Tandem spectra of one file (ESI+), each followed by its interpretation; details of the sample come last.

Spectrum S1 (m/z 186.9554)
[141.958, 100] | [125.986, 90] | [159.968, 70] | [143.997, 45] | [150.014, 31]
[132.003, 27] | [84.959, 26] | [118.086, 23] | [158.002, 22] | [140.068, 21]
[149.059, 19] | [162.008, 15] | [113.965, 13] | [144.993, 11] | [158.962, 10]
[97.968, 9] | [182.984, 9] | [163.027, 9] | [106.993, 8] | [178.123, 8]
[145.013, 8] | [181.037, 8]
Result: No formula scored well. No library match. Retention time: 1.3 min.

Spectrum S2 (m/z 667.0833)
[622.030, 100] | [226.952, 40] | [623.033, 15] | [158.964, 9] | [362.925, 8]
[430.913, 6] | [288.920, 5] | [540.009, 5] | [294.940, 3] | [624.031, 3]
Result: Likely inorganic or metal-containing ion. This scan alone may not settle the call. Confidence 0.51. Retention time: 0.2 min.

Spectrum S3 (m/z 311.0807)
[156.076, 100] "C6H10N3O2+ (*Nc1cc(OC)nc(OC)n1)" | [108.044, 38] "C6H6NO+" | [156.011, 38] "C6H6NO2S+ (*S(=O)(=O)c1ccc(N)cc1)" | [92.049, 22] "C6H6N+ (*c1ccc(N)cc1)" | [311.080, 16] "C12H15N4O4S+ (precursor)"
[154.061, 11] "C6H8N3O2+ (*Nc1cc(OC)nc(OC)n1)" | [245.103, 10] "C12H13N4O2+ loss of H2O2S" | [218.023, 8] "C6H8N3O4S+ (*S(=O)(=O)Nc1cc(OC)nc(OC)n1)" | [173.058, 8] | [155.068, 7]
[157.079, 6] | [230.078, 5] | [127.050, 4] | [141.053, 4] | [109.046, 2]
[125.058, 2]
Result: [M+H]+ of C12H14N4O4S, probably Sulfadimethoxine, COc1cc(NS(=O)(=O)c2ccc(N)cc2)nc(OC)n1. Class: Benzene and substituted derivatives. Confidence 0.79. Retention time: 3.8 min.
Candidates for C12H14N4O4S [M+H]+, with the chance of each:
79% Sulfadimethoxine, COc1cc(NS(=O)(=O)c2ccc(N)cc2)nc(OC)n1
9% sulphamoprine, COc1cc(OC)nc(NS(=O)(=O)c2ccc(N)cc2)n1
5% Sulfadoxine, COc1ncnc(NS(=O)(=O)c2ccc(N)cc2)c1OC
7% none of these

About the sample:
Species: Acinonyx jubatus
Acquired on: maXis
Sample: run type: standard
Dataset: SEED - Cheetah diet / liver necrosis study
